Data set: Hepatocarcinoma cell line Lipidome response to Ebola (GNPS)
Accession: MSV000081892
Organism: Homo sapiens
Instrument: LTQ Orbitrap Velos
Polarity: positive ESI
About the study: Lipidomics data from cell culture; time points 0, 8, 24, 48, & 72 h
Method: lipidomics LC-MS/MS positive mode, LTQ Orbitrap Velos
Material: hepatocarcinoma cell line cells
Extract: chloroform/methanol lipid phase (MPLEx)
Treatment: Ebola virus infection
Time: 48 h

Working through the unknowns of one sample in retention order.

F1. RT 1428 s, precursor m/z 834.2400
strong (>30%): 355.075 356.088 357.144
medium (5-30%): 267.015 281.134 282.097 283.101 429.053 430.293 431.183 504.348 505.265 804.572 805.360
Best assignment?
Likely siloxane background ion. This scan alone may not settle the call.

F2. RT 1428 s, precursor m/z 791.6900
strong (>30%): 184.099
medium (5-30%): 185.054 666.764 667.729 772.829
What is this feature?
Tentatively the lipid SM 40:0;O2 (C45H93N2O6P, [M+H]+). What was isolated is the M+2 isotope of that ion.

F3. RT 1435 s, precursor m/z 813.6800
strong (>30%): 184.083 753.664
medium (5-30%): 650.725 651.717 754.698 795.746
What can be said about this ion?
Best ion formula, uncertain: C47H94N2O6P+. This scan alone may not settle the call.

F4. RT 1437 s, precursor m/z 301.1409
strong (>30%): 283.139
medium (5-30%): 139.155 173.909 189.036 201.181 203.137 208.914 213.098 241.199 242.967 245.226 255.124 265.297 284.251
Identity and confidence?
Best ion formula, uncertain: C16H22NaO4+. This scan alone may not settle the call. Much of the strong signal is not assigned to this ion.

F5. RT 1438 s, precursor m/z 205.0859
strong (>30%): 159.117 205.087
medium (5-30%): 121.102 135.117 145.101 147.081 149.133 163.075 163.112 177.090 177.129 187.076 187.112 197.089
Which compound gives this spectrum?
Best ion formula, uncertain: C12H13O3+. This scan alone may not settle the call.

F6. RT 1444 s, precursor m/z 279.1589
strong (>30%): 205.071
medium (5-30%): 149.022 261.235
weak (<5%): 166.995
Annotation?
Composition C16H23O4+; not identified further. This scan alone may not settle the call. Much of the strong signal is not assigned to this ion.

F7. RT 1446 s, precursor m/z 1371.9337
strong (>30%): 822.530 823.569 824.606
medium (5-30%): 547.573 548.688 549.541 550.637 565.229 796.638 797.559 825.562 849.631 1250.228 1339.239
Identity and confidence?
Best ion formula, uncertain: C75H137O17P2+. This ion alone may not settle the call. Much of the strong signal is not assigned to this ion.

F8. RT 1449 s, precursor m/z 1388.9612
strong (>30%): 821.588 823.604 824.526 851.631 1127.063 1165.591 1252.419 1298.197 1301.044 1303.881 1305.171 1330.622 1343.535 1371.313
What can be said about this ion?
Best ion formula, uncertain: C75H140NO17P2+. This ion alone may not settle the call.

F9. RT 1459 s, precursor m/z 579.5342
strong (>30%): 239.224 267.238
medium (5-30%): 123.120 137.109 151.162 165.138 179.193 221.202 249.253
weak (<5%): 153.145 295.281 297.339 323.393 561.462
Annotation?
Composition C37H71O4+; not identified further. This scan alone may not settle the call.

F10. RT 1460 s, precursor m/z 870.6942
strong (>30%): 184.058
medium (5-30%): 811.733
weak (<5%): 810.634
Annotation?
Best ion formula, uncertain: C50H97NO8P+.

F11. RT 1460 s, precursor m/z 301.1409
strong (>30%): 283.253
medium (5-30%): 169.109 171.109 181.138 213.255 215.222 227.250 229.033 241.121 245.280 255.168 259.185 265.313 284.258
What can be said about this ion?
Composition C16H22NaO4+; not identified further. This ion alone may not settle the call. Much of the strong signal is not assigned to this ion.

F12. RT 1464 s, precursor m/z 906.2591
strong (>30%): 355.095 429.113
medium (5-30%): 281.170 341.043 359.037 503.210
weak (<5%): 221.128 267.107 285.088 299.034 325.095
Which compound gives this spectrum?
Likely siloxane background ion. This scan alone may not settle the call.

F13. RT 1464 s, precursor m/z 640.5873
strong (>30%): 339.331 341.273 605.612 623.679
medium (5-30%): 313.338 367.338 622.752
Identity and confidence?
Best ion formula, uncertain: C39H78NO5+. Much of the strong signal is not assigned to this ion.

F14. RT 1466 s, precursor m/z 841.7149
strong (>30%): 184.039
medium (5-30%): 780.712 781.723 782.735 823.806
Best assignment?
Best ion formula, uncertain: C49H98N2O6P+.

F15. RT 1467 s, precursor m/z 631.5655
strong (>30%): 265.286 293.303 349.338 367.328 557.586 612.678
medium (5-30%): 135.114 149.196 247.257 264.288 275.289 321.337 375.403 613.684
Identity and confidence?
Best ion formula, uncertain: C41H75O4+. Much of the strong signal is not assigned to this ion.
